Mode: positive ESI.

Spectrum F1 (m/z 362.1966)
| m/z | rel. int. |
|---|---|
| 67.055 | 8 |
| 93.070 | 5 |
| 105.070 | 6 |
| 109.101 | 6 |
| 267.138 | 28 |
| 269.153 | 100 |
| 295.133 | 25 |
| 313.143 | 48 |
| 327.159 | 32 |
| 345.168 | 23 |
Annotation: Composition C20H28NO5+; not identified further. RT = 148 s

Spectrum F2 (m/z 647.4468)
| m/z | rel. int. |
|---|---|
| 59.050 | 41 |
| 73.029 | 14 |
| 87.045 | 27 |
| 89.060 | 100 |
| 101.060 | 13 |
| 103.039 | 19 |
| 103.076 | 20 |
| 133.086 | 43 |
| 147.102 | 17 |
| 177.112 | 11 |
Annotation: Small ions: 147.102 C7H15O3+, 133.086 C6H13O3+, 103.076 C5H11O2+, 103.039 C4H7O3+, 101.060 C5H9O2+, 89.060 C4H9O2+, 87.045 C4H7O2+, 73.029 C3H5O2+. No formula scored well. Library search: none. RT = 106 s

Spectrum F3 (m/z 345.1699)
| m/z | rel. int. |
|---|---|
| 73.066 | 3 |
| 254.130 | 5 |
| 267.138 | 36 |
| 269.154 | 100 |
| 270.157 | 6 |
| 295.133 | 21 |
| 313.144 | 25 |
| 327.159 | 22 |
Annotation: C20H25O5+; most likely C20H24O5 as [M+H]+. No structure assigned. RT = 147 s

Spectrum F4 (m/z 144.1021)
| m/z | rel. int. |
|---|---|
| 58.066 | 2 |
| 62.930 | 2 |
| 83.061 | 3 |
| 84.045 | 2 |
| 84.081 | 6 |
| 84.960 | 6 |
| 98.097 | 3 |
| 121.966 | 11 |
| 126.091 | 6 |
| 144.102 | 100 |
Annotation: Composition C7H14NO2+; not identified further. RT = 105 s

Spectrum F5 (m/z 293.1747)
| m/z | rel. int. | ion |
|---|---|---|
| 57.071 | 11 | C4H9+ |
| 69.034 | 7 | C4H5O+ |
| 121.029 | 9 | C7H5O2+ (C10H20O2 lost) |
| 123.081 | 5 | C8H11O+ (C9H14O3 lost) |
| 149.060 | 74 | C9H9O2+ (C8H16O2 lost) |
| 205.122 | 60 | C13H17O2+ (C4H8O2 lost) |
| 209.129 | 13 |  |
| 218.129 | 6 |  |
| 233.117 | 100 |  |
| 251.127 | 5 |  |
Annotation: C17H25O4+; most likely C17H24O4 as [M+H]+. No structure assigned. Estimated probability 0.98. RT = 121 s

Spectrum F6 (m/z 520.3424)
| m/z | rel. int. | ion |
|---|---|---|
| 60.082 | 5 | C3H10N+ |
| 86.097 | 19 | C5H12N+ |
| 104.107 | 18 | C5H14NO+ |
| 105.111 | 4 |  |
| 125.000 | 10 | C2H6O4P+ |
| 184.073 | 100 | C5H15NO4P+ |
| 185.077 | 9 |  |
| 520.337 | 13 | C26H51NO7P+ precursor |
Annotation: C26H51NO7P+; most likely C26H50NO7P as [M+H]+. No structure assigned. Likely class: Glycerophospholipids. Estimated probability 0.95. RT = 166 s

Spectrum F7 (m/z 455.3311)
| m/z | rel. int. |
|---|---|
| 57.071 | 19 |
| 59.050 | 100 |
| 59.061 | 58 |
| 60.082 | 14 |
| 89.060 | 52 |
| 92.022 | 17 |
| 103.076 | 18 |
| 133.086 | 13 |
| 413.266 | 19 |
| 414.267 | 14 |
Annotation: Small ions: 133.086 C6H13O3+, 103.076 C5H11O2+, 89.060 C4H9O2+. No formula scored well. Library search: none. RT = 140 s

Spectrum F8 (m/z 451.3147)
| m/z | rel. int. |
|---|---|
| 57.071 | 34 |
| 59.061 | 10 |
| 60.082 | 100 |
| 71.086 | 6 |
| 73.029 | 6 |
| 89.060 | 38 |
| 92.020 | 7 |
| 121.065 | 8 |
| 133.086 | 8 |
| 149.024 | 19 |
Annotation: Small ions: 133.086 C6H13O3+, 121.065 C8H9O+, 89.060 C4H9O2+, 73.029 C3H5O2+, 71.086 C5H11+. No formula scored well. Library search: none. RT = 159 s

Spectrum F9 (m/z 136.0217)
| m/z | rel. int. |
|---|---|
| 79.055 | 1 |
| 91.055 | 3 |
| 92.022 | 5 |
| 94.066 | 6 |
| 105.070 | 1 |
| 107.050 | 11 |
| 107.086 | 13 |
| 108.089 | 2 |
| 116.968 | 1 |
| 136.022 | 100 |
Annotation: Tentative composition C7H6NS+. This spectrum alone may not be enough to confirm it. RT = 160 s

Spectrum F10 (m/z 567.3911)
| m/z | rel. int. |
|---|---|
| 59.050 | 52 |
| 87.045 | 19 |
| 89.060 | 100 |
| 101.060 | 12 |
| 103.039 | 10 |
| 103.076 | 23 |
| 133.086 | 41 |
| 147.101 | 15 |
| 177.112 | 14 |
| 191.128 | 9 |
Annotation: Small ions: 103.076 C5H11O2+, 103.039 C4H7O3+, 101.060 C5H9O2+, 89.060 C4H9O2+, 87.045 C4H7O2+. No formula scored well. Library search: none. RT = 107 s

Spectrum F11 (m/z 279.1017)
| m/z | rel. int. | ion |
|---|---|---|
| 57.071 | 4 |  |
| 149.023 | 43 | C8H5O3+ (C10H10 lost) |
| 169.065 | 5 | C12H9O+ (C6H6O2 lost) |
| 190.077 | 4 |  |
| 205.102 | 16 | C16H13+ (C2H2O3 lost) |
| 209.096 | 5 |  |
| 233.096 | 34 | C17H13O+ (CH2O2 lost) |
| 237.090 | 4 |  |
| 261.091 | 47 |  |
| 279.101 | 100 | C18H15O3+ precursor |
Annotation: C18H15O3+; most likely C18H14O3 as [M+H]+. No structure assigned. Estimated probability 0.97. RT = 143 s.
Ranked candidates for C18H14O3 [M+H]+: Dihydrotanshinone i, Cc1cccc2c3c(ccc12)C1=C(C(=O)C3=O)C(C)CO1 (13%); none of these (87%)

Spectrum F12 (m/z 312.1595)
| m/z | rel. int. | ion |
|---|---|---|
| 69.071 | 19 | C5H9+ |
| 86.097 | 10 | C5H12N+ |
| 92.022 | 17 |  |
| 112.076 | 47 | C6H10NO+ |
| 141.070 | 28 | C11H9+ (C8H13NO3 lost) |
| 169.065 | 63 | C12H9O+ (C7H13NO2 lost) |
| 197.060 | 25 | C13H9O2+ (C6H13NO lost) |
| 199.075 | 21 | C13H11O2+ (C6H11NO lost) |
| 227.070 | 100 |  |
| 312.159 | 53 | C19H22NO3+ precursor |
Annotation: Composition C19H22NO3+; not identified further. Likely class: Benzodioxoles. Estimated probability 1.00. RT = 139 s

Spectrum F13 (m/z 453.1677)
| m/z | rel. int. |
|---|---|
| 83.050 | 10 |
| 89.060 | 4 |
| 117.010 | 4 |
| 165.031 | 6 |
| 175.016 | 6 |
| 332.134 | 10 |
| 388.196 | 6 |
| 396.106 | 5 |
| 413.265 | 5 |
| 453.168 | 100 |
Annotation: Small ions: 89.060 C4H9O2+, 83.050 C5H7O+. No formula scored well. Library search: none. RT = 147 s

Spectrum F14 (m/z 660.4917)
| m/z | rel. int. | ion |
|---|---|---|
| 57.071 | 15 | C4H9+ |
| 59.050 | 48 | C3H7O+ |
| 89.060 | 100 | C4H9O2+ |
| 101.097 | 22 | C6H13O+ |
| 103.076 | 20 | C5H11O2+ |
| 116.968 | 15 |  |
| 133.086 | 17 | C6H13O3+ |
| 145.122 | 26 | C8H17O2+ |
| 195.036 | 22 |  |
| 660.490 | 22 | C32H70NO12+ precursor |
Annotation: Tentatively CCCCCCCCOCCCCOCCOCCOCCOCCOCCOCCOCCOCCOCCOCCO or a related isomer (C32H66O12, [M+NH4]+). Likely class: Organooxygen compounds. Estimated probability 0.50. RT = 130 s

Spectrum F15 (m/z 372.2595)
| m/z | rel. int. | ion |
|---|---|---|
| 58.066 | 36 |  |
| 59.050 | 23 | C3H7O+ |
| 89.060 | 100 | C4H9O2+ |
| 120.081 | 19 |  |
| 133.086 | 50 | C6H13O3+ |
| 140.143 | 19 |  |
| 146.060 | 15 |  |
| 178.086 | 25 | C10H12NO2+ (C6H26O6 lost) |
| 316.996 | 19 |  |
| 355.233 | 57 | C16H35O8+ (NH3 lost) |
Annotation: Composition C16H38NO8+; not identified further. This scan alone may not settle the call. Estimated probability 0.92. RT = 106 s

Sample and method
Species: Homo sapiens
Mass spectrometer: Q-Exactive MS
Study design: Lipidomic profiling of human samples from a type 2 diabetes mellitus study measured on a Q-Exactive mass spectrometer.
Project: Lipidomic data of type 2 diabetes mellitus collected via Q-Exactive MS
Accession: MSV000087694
